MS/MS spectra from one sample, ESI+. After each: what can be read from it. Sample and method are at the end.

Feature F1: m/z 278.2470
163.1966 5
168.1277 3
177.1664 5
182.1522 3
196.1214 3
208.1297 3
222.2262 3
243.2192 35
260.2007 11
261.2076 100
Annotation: Ion formula C18H32NO+; adduct and structure open. This ion alone may not settle the call. Retention 815 s.

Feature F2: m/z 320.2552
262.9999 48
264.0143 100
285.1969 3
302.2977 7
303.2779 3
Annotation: Ion formula probably C18H35NNaO2+. This ion alone may not settle the call. Retention 805 s.

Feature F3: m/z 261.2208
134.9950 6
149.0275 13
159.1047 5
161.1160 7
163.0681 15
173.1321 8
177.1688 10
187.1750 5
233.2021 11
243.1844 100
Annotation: Ion formula C18H29O+; adduct and structure open. A better scan would help confirm this. Much of the strong signal is not assigned to this ion. Retention 807 s.

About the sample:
Source: Homo sapiens
Instrument: LTQ Orbitrap Velos
Preparation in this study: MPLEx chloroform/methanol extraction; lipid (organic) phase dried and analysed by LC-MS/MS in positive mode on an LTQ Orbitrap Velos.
Method: lipidomics, positive mode
Material: Calu-3 2B4 cells
Treatment: MERS-CoV expressing RFP infection
Time: 3 hours
Data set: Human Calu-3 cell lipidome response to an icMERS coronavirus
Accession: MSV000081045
